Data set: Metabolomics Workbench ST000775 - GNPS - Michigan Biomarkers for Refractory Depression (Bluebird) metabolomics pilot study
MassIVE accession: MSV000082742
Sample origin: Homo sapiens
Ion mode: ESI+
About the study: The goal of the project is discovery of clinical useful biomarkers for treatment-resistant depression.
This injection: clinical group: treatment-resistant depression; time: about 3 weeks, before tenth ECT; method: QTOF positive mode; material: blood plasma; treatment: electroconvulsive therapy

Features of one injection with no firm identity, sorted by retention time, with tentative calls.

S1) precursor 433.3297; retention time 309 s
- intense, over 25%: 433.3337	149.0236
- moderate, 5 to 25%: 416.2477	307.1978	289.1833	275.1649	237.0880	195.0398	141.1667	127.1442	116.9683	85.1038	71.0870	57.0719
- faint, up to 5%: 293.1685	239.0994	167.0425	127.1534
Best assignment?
Composition C27H45O4+; not identified further. This scan alone may not settle the call.

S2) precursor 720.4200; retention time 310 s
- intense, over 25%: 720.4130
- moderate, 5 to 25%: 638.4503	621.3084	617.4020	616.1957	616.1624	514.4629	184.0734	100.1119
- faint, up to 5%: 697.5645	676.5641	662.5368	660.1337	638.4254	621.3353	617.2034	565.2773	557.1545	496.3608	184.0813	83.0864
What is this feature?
Small ions: 100.1119 C6H14N+, 83.0864 C6H11+.

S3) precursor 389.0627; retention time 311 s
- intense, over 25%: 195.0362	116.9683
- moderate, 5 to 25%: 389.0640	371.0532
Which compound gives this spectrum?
The ion at 195.0362 would be the monomer if this is a proton-bound dimer. Mass differences fit H2O to 371.0532.

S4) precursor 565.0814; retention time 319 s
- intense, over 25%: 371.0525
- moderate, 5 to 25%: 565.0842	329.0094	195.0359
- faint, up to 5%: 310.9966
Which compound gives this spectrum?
Tentative formulas, best first: C16H27N2O16P2+ (score 0.13, explains 95%).

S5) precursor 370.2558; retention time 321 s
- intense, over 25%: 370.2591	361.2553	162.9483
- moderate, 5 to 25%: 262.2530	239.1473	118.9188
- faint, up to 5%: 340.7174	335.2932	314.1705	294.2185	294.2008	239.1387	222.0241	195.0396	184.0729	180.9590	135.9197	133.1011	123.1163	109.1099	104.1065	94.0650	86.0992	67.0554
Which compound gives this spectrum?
Small ions: 133.1011 C10H13+, 94.0650 C6H8N+, 67.0554 C5H7+.

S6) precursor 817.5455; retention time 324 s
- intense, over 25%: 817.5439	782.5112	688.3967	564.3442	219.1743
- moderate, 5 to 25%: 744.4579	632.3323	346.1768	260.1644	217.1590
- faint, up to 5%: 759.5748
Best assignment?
Ion C48H73N4O7+, likely [M+NH4]+ of C48H69N3O7; structure open.
Peaks:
- 217.1590 = C15H21O+
- 219.1743 = C15H23O+
- 260.1644 = C16H22NO2+
- 346.1768 = C18H24N3O4+
- 564.3442 = C33H46N3O5+
- 632.3323 = C36H46N3O7+
- 688.3967 = C40H54N3O7+
- 744.4579 = C44H62N3O7+ (loss of C4H11N)
- 782.5112 = C48H68N3O6+ (loss of H2O + NH3)
- 817.5439 = C48H73N4O7+ precursor
Structure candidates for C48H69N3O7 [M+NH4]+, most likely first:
- CC(C)(C)c1cc(Cn2c(=O)n(Cc3cc(C(C)(C)C)c(O)c(C(C)(C)C)c3)c(=O)n(C(O)c3cc(C(C)(C)C)c(O)c(C(C)(C)C)c3)c2=O)cc(C(C)(C)C)c1O (in silico): 0.12
- CC(C)(C)c1cc(Cn2c(=O)n(Cc3cc(C(C)(C)C)c(O)c(C(C)(C)C)c3)c(=O)n(Cc3cc(C(C)(C)C)c(O)c(C(C)(C)CO)c3)c2=O)cc(C(C)(C)C)c1O (in silico): 0.04
- not listed: 0.84

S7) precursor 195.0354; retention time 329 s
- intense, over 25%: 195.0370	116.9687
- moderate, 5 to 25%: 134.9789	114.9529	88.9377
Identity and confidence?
Likely inorganic or metal-containing ion.

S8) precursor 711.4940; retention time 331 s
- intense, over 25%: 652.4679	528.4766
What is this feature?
Best ion formula, uncertain: C42H67N2O7+. This ion alone may not settle the call.
Peaks:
- 652.4679 = C41H64O6+•

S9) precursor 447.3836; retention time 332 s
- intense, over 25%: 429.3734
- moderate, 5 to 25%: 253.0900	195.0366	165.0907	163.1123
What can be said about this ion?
Tentatively Tocopherylquinone, CC1=C(C)C(=O)C(CCC(C)(O)CCCC(C)CCCC(C)CCCC(C)C)=C(C)C1=O or a related isomer (C29H50O3, [M+H]+).
Peaks:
- 163.1123 = C11H15O+
- 165.0907 = C10H13O2+
- 429.3734 = C29H49O2+ (loss of H2O)
Structure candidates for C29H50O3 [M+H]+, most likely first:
- Tocopherylquinone, CC1=C(C)C(=O)C(CCC(C)(O)CCCC(C)CCCC(C)CCCC(C)C)=C(C)C1=O: 0.55
- Cc1c(O)c(C)c2c(c1CO)OC(C)(CCCC(C)CCCC(C)CCCC(C)C)CC2: 0.08
- Cc1c(C)c2c(c(C)c1O)CCC(C)(CCCC(C)CCCC(C)CCCC(C)(C)O)O2: 0.07
- 13-hydroxy-alpha-tocopherol, Cc1c(C)c2c(c(C)c1O)CCC(C)(CCCC(C)CCCC(C)CCCC(C)CO)O2: 0.03
- not listed: 0.27

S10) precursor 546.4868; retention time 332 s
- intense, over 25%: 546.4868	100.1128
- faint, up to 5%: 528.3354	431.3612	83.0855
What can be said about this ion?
Tentative formulas, best first: C35H64NO3+ (score 0.57, explains 58%). If right, neutral C35H63NO3, [M+H]+. If C35H64NO3+: assigned ions: 100.1128 C6H14N+, 83.0855 C6H11+.

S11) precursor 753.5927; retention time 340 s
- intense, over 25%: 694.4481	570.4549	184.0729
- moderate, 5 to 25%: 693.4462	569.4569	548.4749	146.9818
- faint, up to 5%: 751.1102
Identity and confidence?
Best ion formula, uncertain: C43H82N2O6P+.
Peaks:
- 184.0729 = C5H15NO4P+

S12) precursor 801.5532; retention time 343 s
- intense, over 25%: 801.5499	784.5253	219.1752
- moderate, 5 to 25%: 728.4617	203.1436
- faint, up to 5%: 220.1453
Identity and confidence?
[M+NH4]+ of C48H69N3O6; best candidate, uncertain: Irganox 3114, CC(C)(C)c1cc(Cn2c(=O)n(Cc3cc(C(C)(C)C)c(O)c(C(C)(C)C)c3)c(=O)n(Cc3cc(C(C)(C)C)c(O)c(C(C)(C)C)c3)c2=O)cc(C(C)(C)C)c1O. Class: Benzene and substituted derivatives.
Peaks:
- 203.1436 = C14H19O+
- 219.1752 = C15H23O+
- 220.1453 = C12H18N3O+
- 728.4617 = C44H62N3O6+ (loss of C4H11N)
- 784.5253 = C48H70N3O6+ (loss of NH3)
- 801.5499 = C48H73N4O6+ precursor
Structure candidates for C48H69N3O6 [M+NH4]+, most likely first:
- Irganox 3114, CC(C)(C)c1cc(Cn2c(=O)n(Cc3cc(C(C)(C)C)c(O)c(C(C)(C)C)c3)c(=O)n(Cc3cc(C(C)(C)C)c(O)c(C(C)(C)C)c3)c2=O)cc(C(C)(C)C)c1O: 0.66
- not listed: 0.34

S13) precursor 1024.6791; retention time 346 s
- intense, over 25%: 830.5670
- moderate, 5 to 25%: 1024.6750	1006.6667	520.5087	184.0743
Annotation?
Ion C52H98NO18+, likely [M+H]+ of C52H97NO18; structure open. This scan alone may not settle the call.
Peaks:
- 830.5670 = C44H80NO13+
- 1006.6667 = C52H96NO17+ (loss of H2O)
- 1024.6750 = C52H98NO18+ precursor
Structure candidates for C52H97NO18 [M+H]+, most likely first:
- CCCCCCCCCCCCCC=CC(O)C(COC1OC(CO)C(OC2OC(CO)C(OC3OC(CO)C(O)C(O)C3O)C(O)C2O)C(O)C1O)NC(=O)CCCCCCCCCCCCCCC: 0.10
- CCCCCCCCCCCCCCCCCCCCCCCCCCCC=CC(O)C(COC1OC(CO)C(OC2OC(CO)C(OC3OC(CO)C(O)C(O)C3O)C(O)C2O)C(O)C1O)NC(C)=O: 0.07
- iGb3Cer d18:0/16:1, CCCCCCC=CCCCCCCCC(=O)NC(COC1OC(CO)C(OC2OC(CO)C(O)C(OC3OC(CO)C(O)C(O)C3O)C2O)C(O)C1O)C(O)CCCCCCCCCCCCCCC: 0.04
- CCCCCCCCCCCCCC=CC(O)C(COC1OC(COC2OC(COC3OC(CO)C(O)C(O)C3O)C(O)C(O)C2O)C(O)C(O)C1O)NC(=O)CCCCCCCCCCCCCCC: 0.03
- not listed: 0.76

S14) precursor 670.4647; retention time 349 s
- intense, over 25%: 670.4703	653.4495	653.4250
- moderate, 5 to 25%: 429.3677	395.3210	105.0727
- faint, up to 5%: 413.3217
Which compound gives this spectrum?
Best ion formula, uncertain: C40H64NO7+. This scan alone may not settle the call.

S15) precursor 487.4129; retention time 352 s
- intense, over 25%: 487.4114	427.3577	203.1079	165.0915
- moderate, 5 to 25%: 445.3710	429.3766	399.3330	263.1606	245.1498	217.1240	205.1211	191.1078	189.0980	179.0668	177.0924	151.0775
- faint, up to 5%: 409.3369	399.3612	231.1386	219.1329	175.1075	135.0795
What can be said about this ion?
Tentative formulas, best first: C32H55O3+ (score 0.82, explains 65%). If right, neutral C32H54O3, [M+H]+. If C32H55O3+: assigned ions: 445.3710 C29H49O3+, 429.3766 C29H49O2+, 427.3577 C29H47O2+, 399.3612 C28H47O+, 231.1386 C15H19O2+, 217.1240 C14H17O2+, 203.1079 C13H15O2+, 191.1078 C12H15O2+, 177.0924 C11H13O2+, 165.0915 C10H13O2+.

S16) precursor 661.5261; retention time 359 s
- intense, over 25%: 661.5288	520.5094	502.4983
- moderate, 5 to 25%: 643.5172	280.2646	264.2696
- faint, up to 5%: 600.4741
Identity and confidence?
Likely the lipid PE-Cer 34:1;O2 (C36H73N2O6P, [M+H]+).
Peaks:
- 264.2696 = C18H34N+
- 280.2646 = C18H34NO+
- 502.4983 = C34H64NO+
- 520.5094 = C34H66NO2+
- 600.4741 = C34H67NO5P+ (loss of C2H7NO)
- 643.5172 = C36H72N2O5P+ (loss of H2O)
- 661.5288 = C36H74N2O6P+ precursor

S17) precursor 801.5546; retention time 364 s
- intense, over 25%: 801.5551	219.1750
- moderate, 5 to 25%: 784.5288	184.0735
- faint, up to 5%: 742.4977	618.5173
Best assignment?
Best ion formula, uncertain: C48H73N4O6+.
Peaks:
- 184.0735 = C9H12O4+•
- 219.1750 = C15H23O+
- 784.5288 = C48H70N3O6+ (loss of NH3)
- 801.5551 = C48H73N4O6+ precursor
Structure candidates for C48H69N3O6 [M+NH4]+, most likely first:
- Irganox 3114, CC(C)(C)c1cc(Cn2c(=O)n(Cc3cc(C(C)(C)C)c(O)c(C(C)(C)C)c3)c(=O)n(Cc3cc(C(C)(C)C)c(O)c(C(C)(C)C)c3)c2=O)cc(C(C)(C)C)c1O: 0.30
- not listed: 0.70

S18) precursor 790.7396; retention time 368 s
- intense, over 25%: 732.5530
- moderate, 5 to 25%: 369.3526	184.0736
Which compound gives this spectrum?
Best ion formula, uncertain: C54H96NO2+. Much of the strong signal is not assigned to this ion.

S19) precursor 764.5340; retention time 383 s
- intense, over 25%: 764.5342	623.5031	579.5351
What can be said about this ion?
Best ion formula, uncertain: C42H80KNO6P+. This ion alone may not settle the call.
